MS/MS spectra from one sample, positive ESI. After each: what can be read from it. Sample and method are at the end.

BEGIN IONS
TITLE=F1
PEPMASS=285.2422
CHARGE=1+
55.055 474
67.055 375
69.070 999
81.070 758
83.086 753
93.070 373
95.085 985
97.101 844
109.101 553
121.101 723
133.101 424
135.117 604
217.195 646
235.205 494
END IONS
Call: Ion formula C17H33O3+; adduct and structure open. Confidence 1.00. Elutes at 281 s.

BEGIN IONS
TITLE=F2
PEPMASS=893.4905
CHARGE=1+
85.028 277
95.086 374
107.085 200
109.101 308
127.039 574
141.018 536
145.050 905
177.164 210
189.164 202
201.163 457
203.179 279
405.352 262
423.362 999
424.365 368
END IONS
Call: Ion formula probably C47H73O16+. Confidence 0.72. Elutes at 283 s.

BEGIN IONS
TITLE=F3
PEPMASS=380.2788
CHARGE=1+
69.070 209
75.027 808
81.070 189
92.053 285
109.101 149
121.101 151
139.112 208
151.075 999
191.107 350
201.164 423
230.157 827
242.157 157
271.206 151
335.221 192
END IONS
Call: Neutral losses: C2H7N to 335.221. Likely formula C22H34O4 ([M+NH4]+, ion C22H38NO4+). Confidence 0.76. Elutes at 284 s.

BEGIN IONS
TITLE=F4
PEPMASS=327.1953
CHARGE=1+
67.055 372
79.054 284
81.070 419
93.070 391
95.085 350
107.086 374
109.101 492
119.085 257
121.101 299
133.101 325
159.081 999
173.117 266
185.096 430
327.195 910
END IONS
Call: Ion formula probably C21H27O3+. Confidence 0.88. Elutes at 284 s.

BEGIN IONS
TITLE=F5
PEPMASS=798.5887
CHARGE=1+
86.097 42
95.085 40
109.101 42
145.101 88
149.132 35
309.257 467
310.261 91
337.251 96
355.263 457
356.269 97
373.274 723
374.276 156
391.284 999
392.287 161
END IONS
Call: Tentatively 12-Ketolithocholic acid, CC(CCC(=O)O)C1CCC2C3CCC4CC(O)CCC4(C)C3CC(=O)C12C or a related isomer (C24H38O4, [2M+NH4]+). Another ion of the same compound would help confirm this. Confidence 0.65. Elutes at 286 s.

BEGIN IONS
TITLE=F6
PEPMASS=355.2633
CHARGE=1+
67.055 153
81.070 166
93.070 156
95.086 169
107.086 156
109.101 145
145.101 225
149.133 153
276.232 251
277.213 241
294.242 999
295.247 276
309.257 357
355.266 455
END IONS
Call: Neutral losses: CH2O2 to 309.257. Ion formula probably C24H35O2+. Possibly formed in the source. Confidence 0.78. Elutes at 287 s.

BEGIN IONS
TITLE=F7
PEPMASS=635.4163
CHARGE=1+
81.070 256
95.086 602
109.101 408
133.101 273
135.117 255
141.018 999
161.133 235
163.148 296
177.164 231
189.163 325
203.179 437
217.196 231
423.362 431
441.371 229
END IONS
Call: Likely formula C36H58O9 ([M+H]+, ion C36H59O9+). Confidence 0.89. Elutes at 287 s.
Structure candidates for C36H58O9 [M+H]+, most likely first: soyasapogenol B 3-O-beta-glucuronide, CC1(C)CC(O)C2(C)CCC3(C)C(=CCC4C5(C)CCC(OC6OC(C(=O)O)C(O)C(O)C6O)C(C)(CO)C5CCC43C)C2C1, p=17%; none of these, p=83%

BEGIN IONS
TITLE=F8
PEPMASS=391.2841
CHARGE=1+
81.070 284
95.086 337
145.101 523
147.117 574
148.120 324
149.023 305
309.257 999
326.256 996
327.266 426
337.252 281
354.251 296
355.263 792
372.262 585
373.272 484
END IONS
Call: Neutral losses: H2O to 373.272, 2 H2O to 355.263, 3 H2O to 337.252. Tentatively 12-Ketolithocholic acid, CC(CCC(=O)O)C1CCC2C3CCC4CC(O)CCC4(C)C3CC(=O)C12C or a related isomer (C24H38O4, [M+H]+). Confidence 0.69. Elutes at 287 s.
Structure candidates for C24H38O4 [M+H]+, most likely first: 12-Ketolithocholic acid, CC(CCC(=O)O)C1CCC2C3CCC4CC(O)CCC4(C)C3CC(=O)C12C, p=27%; 3beta,7alpha-Dihydroxychol-4-en-24-oic Acid, CC(CCC(=O)O)C1CCC2C3C(O)CC4=CC(O)CCC4(C)C3CCC12C, p=7%; 3beta-Hydroxy-11-oxo-5beta-cholan-24-oic Acid, CC(CCC(=O)O)C1CCC2C3CCC4CC(O)CCC4(C)C3C(=O)CC12C, p=5%; 7beta-Hydroxy-12-oxo-5beta-cholan-24-oic Acid, CC(CCC(=O)O)C1CCC2C3C(O)CC4CCCCC4(C)C3CC(=O)C12C, p=4%; none of these, p=57%

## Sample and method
Species: Mus musculus
MS platform: Q Exactive
Preparation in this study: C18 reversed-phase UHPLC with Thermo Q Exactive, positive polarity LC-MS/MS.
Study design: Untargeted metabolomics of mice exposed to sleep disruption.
Sample: strain: C57BL/6N; method: C18 reversed-phase UHPLC, positive mode, Q Exactive; treatment: sleep disruption (group not specified)
Data set: ONR MouseStudy
